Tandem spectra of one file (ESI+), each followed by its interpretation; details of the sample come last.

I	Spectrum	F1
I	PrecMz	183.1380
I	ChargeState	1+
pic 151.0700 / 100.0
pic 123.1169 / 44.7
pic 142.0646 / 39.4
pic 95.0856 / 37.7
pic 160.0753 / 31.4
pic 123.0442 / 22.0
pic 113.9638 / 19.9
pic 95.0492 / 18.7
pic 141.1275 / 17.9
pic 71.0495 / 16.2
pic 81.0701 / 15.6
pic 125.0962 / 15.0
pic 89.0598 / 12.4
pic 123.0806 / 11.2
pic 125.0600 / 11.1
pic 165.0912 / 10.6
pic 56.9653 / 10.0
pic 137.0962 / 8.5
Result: Likely formula C11H18O2 ([M+H]+, ion C11H19O2+). Much of the strong signal is not assigned to this ion. RT = 2.5 min

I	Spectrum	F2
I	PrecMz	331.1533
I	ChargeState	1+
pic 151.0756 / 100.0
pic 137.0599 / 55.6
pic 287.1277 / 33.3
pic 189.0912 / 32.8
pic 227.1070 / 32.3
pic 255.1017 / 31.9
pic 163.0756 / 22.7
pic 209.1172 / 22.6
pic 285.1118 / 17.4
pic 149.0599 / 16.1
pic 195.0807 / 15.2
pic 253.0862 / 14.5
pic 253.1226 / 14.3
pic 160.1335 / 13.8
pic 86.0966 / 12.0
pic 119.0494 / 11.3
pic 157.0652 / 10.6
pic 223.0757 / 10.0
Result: Losses from the precursor: C2H6O to 285.1118. Fragments with one fitting formula: 86.0966 C5H12N+. No formula scored well. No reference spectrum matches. RT = 2.5 min

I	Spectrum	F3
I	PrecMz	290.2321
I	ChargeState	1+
pic 227.1645 / 100.0 "C13H23O3+ (C2H9NO lost)"
pic 209.1538 / 76.6 "C13H21O2+ (C2H11NO2 lost)"
pic 127.1118 / 46.4 "C8H15O+"
pic 109.1013 / 34.8 "C8H13+"
pic 151.1119 / 18.1 "C10H15O+"
pic 191.1432 / 18.1 "C13H19O+ (C2H13NO3 lost)"
pic 123.0805 / 14.3
pic 99.0442 / 11.6 "C5H7O2+"
pic 85.0650 / 11.0 "C5H9O+"
pic 133.1013 / 10.1
pic 125.0962 / 9.1
pic 173.1327 / 8.6 "C13H17+"
pic 71.0495 / 8.6 "C4H7O+"
pic 127.0756 / 7.2 "C7H11O2+"
pic 228.1680 / 6.4
pic 149.1326 / 6.0 "C11H17+"
pic 121.1013 / 5.3
pic 153.0913 / 5.1 "C9H13O2+"
Result: Likely formula C15H28O4 ([M+NH4]+, ion C15H32NO4+). Estimated probability 0.85. RT = 2.5 min

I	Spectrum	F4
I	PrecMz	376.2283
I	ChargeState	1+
pic 169.1337 / 100.0 "C9H17N2O+"
pic 217.1373 / 91.0 "C10H21N2OS+"
pic 86.0966 / 81.0 "C5H12N+"
pic 104.0529 / 52.1 "C4H10NS+"
pic 245.1319 / 24.8 "C11H21N2O2S+"
pic 263.1423 / 22.1 "C11H23N2O3S+"
pic 124.1122 / 13.0 "C8H14N+"
pic 137.0598 / 8.5 "C8H9O2+"
pic 132.1021 / 8.4 "C6H14NO2+"
pic 56.0500 / 7.6 "C3H6N+"
pic 172.1156 / 7.1 "C9H18NS+"
pic 177.0910 / 6.4 "C11H13O2+"
pic 99.0442 / 6.0 "C5H7O2+"
pic 289.0974 / 5.8
pic 302.1295 / 4.8
pic 70.0654 / 3.9
pic 163.0755 / 3.7
pic 170.1374 / 3.6
Result: Ion formula probably C17H34N3O4S+. This scan alone may not settle the call. Estimated probability 0.70. RT = 2.5 min

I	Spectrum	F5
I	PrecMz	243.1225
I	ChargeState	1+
pic 207.1018 / 100.0 "C12H15O3+ (2 H2O lost)"
pic 183.1017 / 66.7 "C10H15O3+ (C2H4O2 lost)"
pic 59.0497 / 52.8 "C3H7O+"
pic 179.1068 / 47.1 "C11H15O2+ (CH2O2 + H2O lost)"
pic 161.0963 / 31.8 "C11H13O+ (CH6O4 lost)"
pic 99.0442 / 30.6 "C5H7O2+"
pic 101.0598 / 26.2 "C5H9O2+"
pic 123.0805 / 25.0
pic 165.0912 / 23.6 "C10H13O2+ (C2H6O3 lost)"
pic 225.1126 / 20.9 "C12H17O4+ (H2O lost)"
pic 189.0912 / 20.9 "C12H13O2+ (3 H2O lost)"
pic 147.0805 / 20.7 "C10H11O+ (C2H8O4 lost)"
pic 119.0856 / 19.9 "C9H11+"
pic 71.0495 / 18.7 "C4H7O+"
pic 107.0856 / 17.7 "C8H11+"
pic 207.1365 / 16.5
pic 143.1068 / 16.5 "C8H15O2+"
pic 129.0547 / 16.3 "C6H9O3+"
Result: Likely formula C12H18O5 ([M+H]+, ion C12H19O5+). Estimated probability 0.84. RT = 2.5 min

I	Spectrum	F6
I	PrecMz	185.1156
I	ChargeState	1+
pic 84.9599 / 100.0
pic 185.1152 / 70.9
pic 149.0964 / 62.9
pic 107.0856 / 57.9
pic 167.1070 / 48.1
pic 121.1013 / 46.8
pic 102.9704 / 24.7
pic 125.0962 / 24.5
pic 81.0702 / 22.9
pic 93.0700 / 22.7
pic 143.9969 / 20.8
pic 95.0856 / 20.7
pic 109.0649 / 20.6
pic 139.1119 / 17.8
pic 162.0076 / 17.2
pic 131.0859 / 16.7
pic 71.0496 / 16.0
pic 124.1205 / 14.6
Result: Fragments with one fitting formula: 107.0856 C8H11+, 95.0856 C7H11+, 93.0700 C7H9+, 81.0702 C6H9+. No formula scored well. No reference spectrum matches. RT = 2.5 min

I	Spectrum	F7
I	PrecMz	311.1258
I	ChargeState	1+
pic 237.0914 / 100.0 "C16H13O2+ (C3H6O2 lost)"
pic 211.0757 / 37.0 "C14H11O2+"
pic 125.0963 / 31.6
pic 311.1279 / 15.6 "C19H19O4+ precursor"
pic 275.1063 / 14.7 "C19H15O2+ (2 H2O lost)"
pic 225.0916 / 12.3 "C15H13O2+ (C4H6O2 lost)"
pic 219.0810 / 12.1 "C16H11O+ (C3H8O3 lost)"
pic 99.0442 / 11.0 "C5H7O2+"
pic 293.1153 / 11.0
pic 107.0857 / 9.7 "C8H11+"
pic 249.0912 / 8.9 "C17H13O2+ (C2H6O2 lost)"
pic 123.0806 / 8.5
pic 199.0756 / 8.2 "C13H11O2+"
pic 241.0863 / 7.1 "C15H13O3+ (C4H6O lost)"
pic 69.0339 / 6.8 "C4H5O+"
pic 127.1119 / 6.7
pic 209.0965 / 6.6 "C15H13O+"
pic 109.0650 / 6.5 "C7H9O+"
Result: Likely formula C19H18O4 ([M+H]+, ion C19H19O4+). Estimated probability 0.75. RT = 2.5 min.
Structure candidates for C19H18O4 [M+H]+, most likely first: O=C1C=CCCc2ccc(O)c(c2)-c2cc(ccc2O)CC1O 4%; O=C1Cc2ccc(O)c(c2)-c2cc(ccc2O)CCCC2OC12 4%; O=C1CCc2ccc(O)c(c2)-c2cc(ccc2O)CCC2OC12 4%; O=C1C=CC(O)Cc2ccc(O)c(c2)-c2cc(ccc2O)CC1 3%; not listed 85%

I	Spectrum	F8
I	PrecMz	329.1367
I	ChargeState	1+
pic 237.0913 / 100.0 "C16H13O2+ (C3H8O3 lost)"
pic 301.1320 / 59.3
pic 283.1212 / 42.6
pic 311.1270 / 39.6 "C19H19O4+ (H2O lost)"
pic 211.0761 / 30.6 "C14H11O2+"
pic 275.1065 / 25.9 "C19H15O2+ (3 H2O lost)"
pic 229.0750 / 21.7
pic 293.1170 / 19.2 "C19H17O3+ (2 H2O lost)"
pic 241.0863 / 16.1 "C15H13O3+ (C4H8O2 lost)"
pic 225.0929 / 14.6
pic 125.0962 / 13.1
pic 249.0915 / 12.6 "C17H13O2+ (C2H8O3 lost)"
pic 123.0806 / 12.1
pic 155.1069 / 11.5 "C9H15O2+"
pic 107.0857 / 11.3 "C8H11+"
pic 99.0442 / 10.9 "C5H7O2+"
pic 219.0811 / 10.5 "C16H11O+"
pic 127.1119 / 10.3 "C8H15O+"
Result: Ion formula probably C19H21O5+. This spectrum alone may not be enough to confirm it. Estimated probability 0.63. RT = 2.5 min.
Structure candidates for C19H20O5 [M+H]+, most likely first: O=C1CCc2ccc(O)c(c2)-c2cc(ccc2O)CC(O)C(O)C1 19%; Casuarinondiol, O=C1CCC(O)Cc2ccc(O)c(c2)-c2cc(ccc2O)CC1O 3%; not listed 78%

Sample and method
Organism or sample type: Homo sapiens
Instrument: Q Exactive
Sample metadata: clinical group: healthy; method: C18 positive ESI, Q Exactive; extract: ethanol-water (9:1); material: vagina
Study: Amerindians UrbanizationGradient
